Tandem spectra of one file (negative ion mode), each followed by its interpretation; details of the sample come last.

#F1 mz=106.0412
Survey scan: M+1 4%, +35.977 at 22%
strong (>30%): 41.0146 106.0415 [precursor]
medium (5-30%): 65.0146 [C3HN2- (loss of C2H3N)] 59.3257 42.6536 88.2717
Annotation: C5H4N3-; most likely C5H5N3 as [M-H]-. No structure assigned. RT = 919 s CE 77.
Candidates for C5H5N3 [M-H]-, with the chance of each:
5-ethynyl-1H-imidazol-2-amine, C#Cc1cnc(N)[nH]1 (0.10)
CC(CC#N)=NC#N (in silico) (0.04)
not listed (0.86)

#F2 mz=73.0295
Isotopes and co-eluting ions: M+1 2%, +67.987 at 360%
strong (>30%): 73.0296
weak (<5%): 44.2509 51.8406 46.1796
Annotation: The ion is C3H5O2-. A better scan would help confirm this. RT = 919 s CE 77.

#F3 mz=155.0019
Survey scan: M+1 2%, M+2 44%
strong (>30%): 76.9704 [CHO2S- (loss of C2H6O3)] 109.7849
Annotation: Tentative composition C3H7O5S-. A better scan would help confirm this. RT = 917 s CE 77.
Candidates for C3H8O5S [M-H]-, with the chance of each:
methyl 2,2-dihydroxyethanesulfonate, COS(=O)(=O)CC(O)O (0.11)
not listed (0.89)

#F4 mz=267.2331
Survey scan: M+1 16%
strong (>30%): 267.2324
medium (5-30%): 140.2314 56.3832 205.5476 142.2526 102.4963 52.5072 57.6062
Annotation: Tentative composition C17H31O2-. A better scan would help confirm this. RT = 918 s CE 77.

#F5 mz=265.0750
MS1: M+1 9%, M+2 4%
strong (>30%): 59.0140 [C2H3O2-]
medium (5-30%): 96.9606 [HO4S-] 55.5053 84.0033 99.4096
Annotation: C10H17O6S-; most likely C10H18O6S as [M-H]-. No structure assigned. RT = 920 s CE 77.

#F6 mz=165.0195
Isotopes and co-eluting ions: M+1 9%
strong (>30%): 121.0297 [C7H5O2- (loss of CO2)]
medium (5-30%): 116.3184 42.6667 50.5207 85.9089
Annotation: C8H5O4-; most likely C8H6O4 as [M-H]-. No structure assigned. RT = 917 s CE 77.

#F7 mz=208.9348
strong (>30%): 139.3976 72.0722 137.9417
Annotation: Tentative composition C2H6ClO5S2-. Another ion of the same compound would help confirm this. Some main peaks are unassigned, so the spectrum may be mixed. RT = 915 s CE 77.

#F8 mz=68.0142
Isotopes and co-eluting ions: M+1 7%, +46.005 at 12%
strong (>30%): 68.0142 [precursor] 50.0038 [C3N- (loss of H2O)]
medium (5-30%): 51.5511
Annotation: C3H2NO-; most likely C3H3NO as [M-H]-. No structure assigned. A better scan would help confirm this. RT = 915 s CE 77.

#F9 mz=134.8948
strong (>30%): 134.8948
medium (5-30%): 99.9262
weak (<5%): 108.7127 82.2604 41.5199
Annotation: Reads as inorganic or metal-containing ion. A better scan would help confirm this. RT = 916 s CE 77.

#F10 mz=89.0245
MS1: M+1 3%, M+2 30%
strong (>30%): 89.0245 [precursor] 43.0190 [C2H3O- (loss of CH2O2)]
medium (5-30%): 42.7557 73.6009
Annotation: The ion is C3H5O3-. A better scan would help confirm this. RT = 920 s CE 77.

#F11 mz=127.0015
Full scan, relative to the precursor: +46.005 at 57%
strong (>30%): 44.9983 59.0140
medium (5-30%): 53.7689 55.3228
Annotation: Likely salt cluster ion: C3H4O4Na-. RT = 919 s CE 77.

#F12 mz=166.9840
strong (>30%): 148.9732 [C4H5O2S2- (loss of H2O)] 166.9845 [precursor] 76.9703 [CHO2S- (loss of C3H6OS)]
medium (5-30%): 79.1044 129.0965 102.0754
Annotation: Tentative composition C4H7O3S2-. RT = 919 s CE 77.
Candidates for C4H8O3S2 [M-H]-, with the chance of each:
CSS(=O)(=O)C=CCO (in silico) (0.07)
2,3-bis(sulfanyl)oxolane-2,4-diol, OC1COC(O)(S)C1S (0.05)
not listed (0.88)

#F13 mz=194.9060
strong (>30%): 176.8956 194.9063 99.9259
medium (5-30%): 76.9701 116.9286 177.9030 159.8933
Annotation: Reads as inorganic or metal-containing ion. RT = 917 s CE 77.

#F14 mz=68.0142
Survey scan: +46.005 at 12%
strong (>30%): 68.0144 [precursor] 50.0036 [C3N- (loss of H2O)]
medium (5-30%): 47.9469
Annotation: C3H2NO-; most likely C3H3NO as [M-H]-. No structure assigned. RT = 919 s CE 77.

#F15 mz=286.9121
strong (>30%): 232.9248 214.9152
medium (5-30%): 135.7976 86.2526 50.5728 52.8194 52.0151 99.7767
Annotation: Reads as inorganic or metal-containing ion. A better scan would help confirm this. RT = 917 s CE 77.

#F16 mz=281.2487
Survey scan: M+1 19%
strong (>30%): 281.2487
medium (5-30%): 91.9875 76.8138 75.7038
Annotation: The ion is C18H33O2-. A better scan would help confirm this. RT = 919 s CE 77.

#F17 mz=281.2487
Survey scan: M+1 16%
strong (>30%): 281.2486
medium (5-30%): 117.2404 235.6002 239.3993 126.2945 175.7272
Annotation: Tentative composition C18H33O2-. A better scan would help confirm this. RT = 916 s CE 77.

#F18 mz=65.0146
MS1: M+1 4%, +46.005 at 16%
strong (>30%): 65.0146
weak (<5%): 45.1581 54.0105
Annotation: Tentative composition C3HN2-. A better scan would help confirm this. RT = 917 s CE 77.

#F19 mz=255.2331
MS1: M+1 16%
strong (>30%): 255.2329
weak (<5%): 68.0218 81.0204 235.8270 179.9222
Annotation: Tentative composition C16H31O2-. RT = 915 s CE 77.

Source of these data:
Organism: Escherichia coli
MS platform: Thermo Orbitrap Exploris 240
Strain: clinical isolate
Time: 2 h
Material: bacterial cell pellet
Dose: 4x MIC
This injection: timepoint: 2h; treatment: 4MIC CZA - 0MIC TGC
Dataset: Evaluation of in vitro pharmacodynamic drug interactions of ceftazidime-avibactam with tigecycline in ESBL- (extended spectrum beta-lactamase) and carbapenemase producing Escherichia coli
